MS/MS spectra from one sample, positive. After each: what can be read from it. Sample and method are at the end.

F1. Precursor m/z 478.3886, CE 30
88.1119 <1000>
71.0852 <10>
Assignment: Tentative composition C29H52NO4+. Retention 28.8 min.
Peaks:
- 88.1119: C5H14N+

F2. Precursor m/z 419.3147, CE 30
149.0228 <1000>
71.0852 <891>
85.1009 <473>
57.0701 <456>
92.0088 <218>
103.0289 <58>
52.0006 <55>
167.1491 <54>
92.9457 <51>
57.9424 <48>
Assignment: Ion C26H43O4+, likely [M+H]+ of C26H42O4; structure open. Retention 28.9 min.
Peaks:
- 149.0228: C8H5O3+
- 85.1009: C6H13+
- 71.0852: C5H11+
- 57.0701: C4H9+
Structure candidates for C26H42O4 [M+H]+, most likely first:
- Diisononyl phthalate, CC(C)CCCCCCOC(=O)c1ccccc1C(=O)OCCCCCCC(C)C (0.30)
- Bis(3,5,5-trimethylhexyl) phthalate, CC(CCOC(=O)c1ccccc1C(=O)OCCC(C)CC(C)(C)C)CC(C)(C)C (0.05)
- bis(2,4-dimethylheptyl) benzene-1,2-dicarboxylate, CCCC(C)CC(C)COC(=O)c1ccccc1C(=O)OCC(C)CC(C)CCC (0.03)
- none of these (0.62)

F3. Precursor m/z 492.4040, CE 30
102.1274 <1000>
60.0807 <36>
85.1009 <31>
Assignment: Tentative composition C30H54NO4+. Retention 28.7 min.

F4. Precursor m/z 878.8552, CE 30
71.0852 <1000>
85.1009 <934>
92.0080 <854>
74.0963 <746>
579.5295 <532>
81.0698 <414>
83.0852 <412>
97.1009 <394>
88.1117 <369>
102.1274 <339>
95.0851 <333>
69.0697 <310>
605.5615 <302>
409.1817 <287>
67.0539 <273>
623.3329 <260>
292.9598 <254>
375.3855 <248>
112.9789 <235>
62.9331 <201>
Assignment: Tentative composition C56H112NO5+. This scan alone may not settle the call. Retention 28.7 min.
Peaks:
- 97.1009: C7H13+
- 95.0851: C7H11+
- 85.1009: C6H13+
- 83.0852: C6H11+
- 81.0698: C6H9+
- 71.0852: C5H11+
- 69.0697: C5H9+
- 67.0539: C5H7+

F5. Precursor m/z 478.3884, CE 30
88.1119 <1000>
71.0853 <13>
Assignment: Tentative composition C29H52NO4+. Retention 28.9 min.
Peaks:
- 88.1119: C5H14N+

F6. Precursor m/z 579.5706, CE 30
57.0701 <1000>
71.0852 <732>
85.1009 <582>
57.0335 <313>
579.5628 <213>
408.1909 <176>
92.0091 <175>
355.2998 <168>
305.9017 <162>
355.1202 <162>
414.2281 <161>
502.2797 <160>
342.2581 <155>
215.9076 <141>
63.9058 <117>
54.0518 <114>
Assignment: Candidate ion formulas, none certain: C38H75O3+ (score 0.70, explains 42%). If right, neutral C38H74O3, [M+H]+. Assuming C38H75O3+: fragments: 85.1009 C6H13+, 71.0852 C5H11+, 57.0701 C4H9+, 57.0335 C3H5O+. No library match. Retention 28.9 min.

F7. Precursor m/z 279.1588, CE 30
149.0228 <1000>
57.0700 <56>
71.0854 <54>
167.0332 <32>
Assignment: Tentatively MEHP, CCCCC(CC)COC(=O)c1ccccc1C(=O)O (C16H22O4, [M+H]+). Likely class: Benzene and substituted derivatives. Retention 28.7 min.
Peaks:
- 149.0228: C8H5O3+
- 71.0854: C5H11+
- 57.0700: C4H9+
Structure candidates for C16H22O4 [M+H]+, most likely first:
- MEHP, CCCCC(CC)COC(=O)c1ccccc1C(=O)O (0.66)
- Octyl hydrogen phthalate, CCCCCCCCOC(=O)c1ccccc1C(=O)O (0.04)
- none of these (0.30)

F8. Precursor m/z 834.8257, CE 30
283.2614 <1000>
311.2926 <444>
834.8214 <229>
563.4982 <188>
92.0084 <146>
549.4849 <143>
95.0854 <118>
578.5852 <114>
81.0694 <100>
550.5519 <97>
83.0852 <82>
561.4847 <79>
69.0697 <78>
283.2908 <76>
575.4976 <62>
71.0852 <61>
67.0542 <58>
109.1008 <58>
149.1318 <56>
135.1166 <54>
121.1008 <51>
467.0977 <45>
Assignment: Tentative composition C54H108NO4+. This scan alone may not settle the call. Retention 28.9 min.
Peaks:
- 834.8214: precursor
- 578.5852: C38H76NO2+
- 311.2926: C20H39O2+
- 283.2614: C18H35O2+
- 149.1318: C11H17+
- 135.1166: C10H15+
- 121.1008: C9H13+
- 109.1008: C8H13+
- 95.0854: C7H11+
- 83.0852: C6H11+
- 81.0694: C6H9+
- 71.0852: C5H11+
- 69.0697: C5H9+
- 67.0542: C5H7+

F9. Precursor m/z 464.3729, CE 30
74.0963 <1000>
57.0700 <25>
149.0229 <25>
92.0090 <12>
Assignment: Tentative composition C28H50NO4+. Retention 28.9 min.
Peaks:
- 74.0963: C4H12N+

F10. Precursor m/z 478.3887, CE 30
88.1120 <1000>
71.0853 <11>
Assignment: Tentative composition C29H52NO4+. Retention 28.7 min.
Peaks:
- 88.1120: C5H14N+

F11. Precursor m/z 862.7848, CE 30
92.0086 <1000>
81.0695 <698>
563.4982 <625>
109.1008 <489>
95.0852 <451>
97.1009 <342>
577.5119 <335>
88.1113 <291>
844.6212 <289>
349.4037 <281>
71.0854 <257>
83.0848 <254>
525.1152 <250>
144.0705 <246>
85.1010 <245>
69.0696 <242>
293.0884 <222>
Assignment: The ion is C54H104NO6+. Likely class: Glycerolipids. Retention 28.8 min.
Peaks:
- 109.1008: C8H13+
- 97.1009: C7H13+
- 95.0852: C7H11+
- 85.1010: C6H13+
- 83.0848: C6H11+
- 81.0695: C6H9+
- 71.0854: C5H11+
- 69.0696: C5H9+

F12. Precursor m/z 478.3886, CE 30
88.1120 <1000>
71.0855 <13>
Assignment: Tentative composition C29H52NO4+. Retention 29.0 min.
Peaks:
- 88.1120: C5H14N+

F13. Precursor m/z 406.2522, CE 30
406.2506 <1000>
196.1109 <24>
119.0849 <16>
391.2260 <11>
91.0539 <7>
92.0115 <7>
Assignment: Tentatively diAMS, CC(C)(c1ccccc1)c1ccc(Nc2ccc(C(C)(C)c3ccccc3)cc2)cc1 (C30H31N, [M+H]+). Retention 28.7 min.
Peaks:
- 406.2506: precursor
- 196.1109: C14H14N+
- 119.0849: C9H11+
- 91.0539: C7H7+
Structure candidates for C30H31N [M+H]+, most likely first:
- diAMS, CC(C)(c1ccccc1)c1ccc(Nc2ccc(C(C)(C)c3ccccc3)cc2)cc1 (0.68)
- none of these (0.32)

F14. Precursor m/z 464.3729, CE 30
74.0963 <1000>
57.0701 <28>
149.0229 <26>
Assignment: Tentative composition C28H50NO4+. Retention 29.0 min.
Peaks:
- 74.0963: C4H12N+

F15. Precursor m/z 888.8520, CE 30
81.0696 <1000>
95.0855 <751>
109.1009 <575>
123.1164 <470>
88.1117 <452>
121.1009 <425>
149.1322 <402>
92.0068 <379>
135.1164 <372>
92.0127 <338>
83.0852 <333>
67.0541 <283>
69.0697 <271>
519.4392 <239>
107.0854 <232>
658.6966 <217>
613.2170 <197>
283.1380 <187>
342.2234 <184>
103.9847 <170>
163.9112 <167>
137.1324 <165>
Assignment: Small ions: 149.1322 C11H17+, 137.1324 C10H17+, 135.1164 C10H15+, 123.1164 C9H15+, 121.1009 C9H13+, 109.1009 C8H13+, 107.0854 C8H11+, 95.0855 C7H11+, 88.1117 C5H14N+, 83.0852 C6H11+, 81.0696 C6H9+, 69.0697 C5H9+, 67.0541 C5H7+. No confident formula. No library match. Retention 28.9 min.

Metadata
Organism or sample type: Mus musculus
Acquired on: Thermo Q Exactive Orbitrap
Time: 96 h
Strain: 3T3-L1
Material: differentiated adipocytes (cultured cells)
Dose: 100 uM
Genotype: wild type
Treatment: even-chain fatty acid mix (FA 16:0, FA 16:1(9Z))
Data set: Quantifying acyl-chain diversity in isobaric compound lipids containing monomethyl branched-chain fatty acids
